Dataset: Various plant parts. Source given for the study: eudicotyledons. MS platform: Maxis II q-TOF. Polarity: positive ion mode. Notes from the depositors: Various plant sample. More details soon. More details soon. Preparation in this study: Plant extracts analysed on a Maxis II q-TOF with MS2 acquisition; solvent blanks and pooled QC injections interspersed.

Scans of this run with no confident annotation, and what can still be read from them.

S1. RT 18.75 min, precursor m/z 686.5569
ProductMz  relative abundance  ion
539.3983  53
483.3304  74
427.2682  162
371.2065  121  C19H31O7+
315.1425  271  C15H23O7+
297.1339  173  C15H21O6+
259.0809  216  C11H15O7+
242.0737  68
241.0706  999  C11H13O6+
223.0605  75  C11H11O5+
197.0802  118  C10H13O4+
195.0658  72  C10H11O4+
169.0486  106  C8H9O4+
151.0742  43
-> Tentative composition C39H76NO8+.

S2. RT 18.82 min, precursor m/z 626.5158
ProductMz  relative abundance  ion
442.3751  170
441.3720  939  C30H49O2+ (C10H19NO2 lost)
410.3816  271
409.3813  654  C30H49+
408.3701  176
407.3678  999  C30H47+
325.2876  330  C24H37+
229.1938  245  C17H25+
219.2115  119  C16H27+
217.1950  227  C16H25+
205.1942  202  C15H25+
203.1784  354
201.1110  276  C10H17O4+
199.0957  161  C10H15O4+
191.1806  338
189.1630  162
187.1444  127
183.0999  110
177.1614  166
161.1329  166
149.1329  201
147.1167  155  C11H15+
137.1333  117  C10H17+
123.1172  147
121.1014  120
109.0998  227
107.0862  143  C8H11+
95.0862  117  C7H11+
-> C40H68NO4+; most likely C40H64O4 as [M+NH4]+. No structure assigned.

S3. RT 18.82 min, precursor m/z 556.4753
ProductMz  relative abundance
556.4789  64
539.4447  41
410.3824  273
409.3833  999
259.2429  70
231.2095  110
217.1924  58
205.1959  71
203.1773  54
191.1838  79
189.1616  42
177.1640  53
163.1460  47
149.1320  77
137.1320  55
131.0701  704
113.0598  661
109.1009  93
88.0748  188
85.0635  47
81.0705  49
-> Formula candidates: C36H62NO3+, score 0.81. The first would be C36H61NO3 as [M+H]+. If C36H62NO3+: assigned ions: 539.4447 C36H59O3+, 409.3833 C30H49+, 259.2429 C19H31+, 231.2095 C17H27+, 205.1959 C15H25+, 177.1640 C13H21+, 137.1320 C10H17+, 131.0701 C6H11O3+, 113.0598 C6H9O2+, 109.1009 C8H13+, 88.0748 C4H10NO+, 81.0705 C6H9+.

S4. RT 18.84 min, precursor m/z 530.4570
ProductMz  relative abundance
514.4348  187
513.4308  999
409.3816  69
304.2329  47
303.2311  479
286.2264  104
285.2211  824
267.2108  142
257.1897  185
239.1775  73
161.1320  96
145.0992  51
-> Formula candidates: C34H60NO3+, score 0.72. If C34H60NO3+: peaks explained: 513.4308 C34H57O3+, 409.3816 C30H49+, 303.2311 C20H31O2+, 285.2211 C20H29O+, 267.2108 C20H27+, 257.1897 C18H25O+.

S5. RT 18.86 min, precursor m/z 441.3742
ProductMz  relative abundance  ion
441.3736  999  C30H49O2+ (precursor)
425.3753  99
423.3558  67
407.3658  257
325.2878  203  C24H37+ (C6H12O2 lost)
299.2737  62  C22H35+ (C8H14O2 lost)
217.1951  113  C16H25+
205.1942  103  C15H25+
203.1790  196
201.1644  69  C15H21+
191.1787  199
189.1629  68
177.1624  43
175.1477  53
163.1497  53
161.1324  115
159.1173  46  C12H15+
149.1332  103
147.1169  113  C11H15+
135.1177  97
133.1006  42
123.1173  49
121.1011  71
119.0830  43
109.1019  73  C8H13+
107.0841  56
105.0697  53  C8H9+
95.0862  48  C7H11+
-> Ion formula C30H49O2+; adduct and structure open. Likely class: Prenol lipids.

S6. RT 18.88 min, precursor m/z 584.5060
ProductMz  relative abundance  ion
410.3860  201
409.3827  999  C30H49+ (C8H17NO3 lost)
271.2422  46  C20H31+
259.2405  103  C19H31+
219.2106  42  C16H27+
205.1934  44
203.1803  62
191.1787  69
179.1785  42  C13H23+
163.1469  52
159.1015  595  C8H15O3+
151.1497  69
149.1322  44
141.0909  439  C8H13O2+
137.1333  207  C10H17+
135.1161  45
123.1175  68
123.0804  134  C8H11O+
109.1013  58  C8H13+
95.0856  227  C7H11+
81.0714  42
-> C38H66NO3+; most likely C38H62O3 as [M+NH4]+. No structure assigned. Likely class: Prenol lipids.

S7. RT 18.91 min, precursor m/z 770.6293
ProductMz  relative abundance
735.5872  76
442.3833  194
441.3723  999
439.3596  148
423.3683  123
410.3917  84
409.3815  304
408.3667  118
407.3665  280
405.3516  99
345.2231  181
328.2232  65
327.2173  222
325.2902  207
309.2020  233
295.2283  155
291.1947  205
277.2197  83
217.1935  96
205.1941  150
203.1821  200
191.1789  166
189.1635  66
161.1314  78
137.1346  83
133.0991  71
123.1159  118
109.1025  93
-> No confident match or formula.

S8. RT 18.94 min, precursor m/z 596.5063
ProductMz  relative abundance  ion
410.3887  173
409.3831  999  C30H49+ (C9H17NO3 lost)
407.4198  47
271.2422  95  C20H31+
259.2412  150  C19H31+
257.2305  45
217.1959  81  C16H25+
205.1922  65
191.1796  105
189.1604  51
177.1637  88  C13H21+
171.1008  368  C9H15O3+
163.1461  78
153.0909  334  C9H13O2+
151.1489  49  C11H19+
149.1345  49
137.1336  212
135.1167  42
125.0928  100
109.0999  80
95.0857  104  C7H11+
-> C39H66NO3+; most likely C39H62O3 as [M+NH4]+. No structure assigned.

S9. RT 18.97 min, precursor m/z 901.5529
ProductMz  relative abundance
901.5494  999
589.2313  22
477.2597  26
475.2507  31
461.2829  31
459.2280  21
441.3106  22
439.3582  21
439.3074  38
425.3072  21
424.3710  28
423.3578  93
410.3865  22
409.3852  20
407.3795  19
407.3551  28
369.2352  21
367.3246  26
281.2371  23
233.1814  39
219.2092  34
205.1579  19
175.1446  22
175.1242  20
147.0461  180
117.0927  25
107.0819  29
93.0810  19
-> Unassigned.

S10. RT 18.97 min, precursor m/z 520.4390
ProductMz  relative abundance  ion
504.4124  96
503.4094  431  C32H55O4+ (NH3 lost)
196.0700  52
195.0653  999  C10H11O4+
178.0604  66
177.0547  883  C10H9O3+
145.0289  67  C9H5O2+
-> Tentatively Docosyl trans-ferulate, CCCCCCCCCCCCCCCCCCCCCCOC(=O)C=Cc1ccc(O)c(OC)c1 or a related isomer (C32H54O4, [M+NH4]+). Likely class: Cinnamic acids and derivatives.
Candidates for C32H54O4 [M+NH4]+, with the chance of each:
- Docosyl trans-ferulate, CCCCCCCCCCCCCCCCCCCCCCOC(=O)C=Cc1ccc(O)c(OC)c1, p=0.65
- none of these, p=0.35

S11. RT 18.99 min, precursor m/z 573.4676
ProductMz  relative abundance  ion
573.4620  230  C40H61O2+ (precursor)
410.3850  252
409.3826  421  C30H49+ (C10H12O2 lost)
408.3729  149
407.3672  999  C30H47+ (C10H14O2 lost)
407.2928  101  C28H39O2+ (C12H22 lost)
283.2420  121  C21H31+
269.2248  104  C20H29+
257.2252  152  C19H29+
255.2116  160  C19H27+
241.1928  497
229.1953  756  C17H25+
227.1767  291
215.1798  253  C16H23+
205.1942  111  C15H25+
203.1789  131
191.1782  195
189.1638  148
179.1796  99  C13H23+
177.1624  98
149.0955  506  C10H13O+
137.1316  104  C10H17+
123.1177  294
121.0993  115
113.0965  701  C7H13O+
109.1003  300  C8H13+
107.0477  181
95.0840  268
-> Tentative composition C40H61O2+. A better scan would help confirm this.

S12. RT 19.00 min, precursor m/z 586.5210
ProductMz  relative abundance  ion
410.3844  214
409.3829  999  C30H49+ (C8H19NO3 lost)
285.2558  52
271.2425  50  C20H31+
259.2434  72  C19H31+
257.2260  80  C19H29+
229.1909  42
219.2109  101  C16H27+
217.1954  54  C16H25+
205.1961  44  C15H25+
203.1821  41
191.1797  93
177.1611  49
143.1062  101  C8H15O2+
141.0920  61  C8H13O2+
137.1320  111  C10H17+
123.1156  76
109.0997  50
95.0831  62
-> Tentative composition C38H68NO3+.

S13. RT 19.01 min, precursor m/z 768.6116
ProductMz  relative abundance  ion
768.6097  224  C46H83NNaO6+ (precursor)
554.4037  519
439.3593  82  C30H47O2+
424.2636  110
423.3599  999
410.3928  128  C30H50+•
409.3839  609  C30H49+
407.3672  185
405.3550  155  C23H49O5+
343.2097  364
325.2949  117
325.1999  730
325.1612  87  C15H26NaO6+
324.1937  80  C19H27NNaO2+
309.2035  145  C16H30NaO4+
307.1884  279  C16H28NaO4+
293.2114  361  C18H29O3+
233.1775  95
205.1944  138  C15H25+
203.1776  137
191.1788  95
185.1170  80  C10H17O3+
177.1666  202
175.1315  93
135.1170  82
133.1031  93
123.1160  144
123.0803  112  C8H11O+
-> Tentative composition C46H83NNaO6+. Another ion of the same compound would help confirm this.

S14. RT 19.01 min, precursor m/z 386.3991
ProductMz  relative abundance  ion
287.2715  47
275.2580  288
258.2497  193
257.2465  999  C16H33O2+ (C8H19N lost)
205.1927  84
193.1605  44
179.1404  45
177.1618  41
165.1315  51
163.1453  63
149.1300  43
145.1210  82
117.0931  47
111.0798  71  C7H11O+
71.0857  53  C5H11+
-> C24H52NO2+; most likely C24H48O2 as [M+NH4]+. No structure assigned. A better scan would help confirm this.

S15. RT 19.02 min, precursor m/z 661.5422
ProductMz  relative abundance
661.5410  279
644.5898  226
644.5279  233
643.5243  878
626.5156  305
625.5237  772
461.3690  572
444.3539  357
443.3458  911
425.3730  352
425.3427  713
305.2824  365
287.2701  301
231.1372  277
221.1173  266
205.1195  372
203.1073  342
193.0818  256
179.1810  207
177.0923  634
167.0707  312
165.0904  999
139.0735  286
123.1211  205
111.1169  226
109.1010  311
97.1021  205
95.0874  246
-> Tentative composition C41H73O6+. A better scan would help confirm this.

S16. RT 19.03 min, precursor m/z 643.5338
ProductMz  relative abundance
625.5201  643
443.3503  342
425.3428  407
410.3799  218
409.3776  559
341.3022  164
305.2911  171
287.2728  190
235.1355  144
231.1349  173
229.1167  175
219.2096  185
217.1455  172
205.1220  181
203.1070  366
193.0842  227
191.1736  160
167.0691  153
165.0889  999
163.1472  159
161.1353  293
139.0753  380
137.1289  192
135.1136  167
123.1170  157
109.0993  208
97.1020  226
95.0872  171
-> Tentative composition C41H71O5+.

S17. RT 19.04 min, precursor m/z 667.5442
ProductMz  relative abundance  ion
649.5551  99
632.5327  91
439.3533  118  C25H47N2O4+
425.3680  231
424.3644  493
423.4058  207
423.3613  999  C30H47O+
410.3856  106
409.4326  82
409.3817  823  C30H49+
243.1940  151  C14H27O3+
243.1218  320
241.1410  126
241.1093  371  C15H15NO2+•
231.2107  163  C17H27+
225.1090  83
223.1318  111  C13H19O3+
223.0982  108  C15H13NO+•
207.1762  113
205.0848  231  C12H13O3+
203.1787  112
191.1802  171
177.1626  212
163.1085  101  C6H15N2O3+
147.1181  92
137.1337  94
123.1155  148
109.1076  233
-> Tentative composition C42H71N2O4+.

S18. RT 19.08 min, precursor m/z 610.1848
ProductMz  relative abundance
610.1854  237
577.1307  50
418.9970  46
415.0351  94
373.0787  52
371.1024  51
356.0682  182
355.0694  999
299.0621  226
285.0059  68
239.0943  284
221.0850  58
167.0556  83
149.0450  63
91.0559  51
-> Likely siloxane background ion.

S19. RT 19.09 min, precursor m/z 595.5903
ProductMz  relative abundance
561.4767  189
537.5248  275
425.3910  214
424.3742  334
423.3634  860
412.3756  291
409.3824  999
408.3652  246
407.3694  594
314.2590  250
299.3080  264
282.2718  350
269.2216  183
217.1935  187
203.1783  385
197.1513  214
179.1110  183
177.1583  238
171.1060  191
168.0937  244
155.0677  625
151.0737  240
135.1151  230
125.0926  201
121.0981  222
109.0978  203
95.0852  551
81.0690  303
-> Low-mass fragments fit 95.0852 C7H11+, 81.0690 C6H9+.
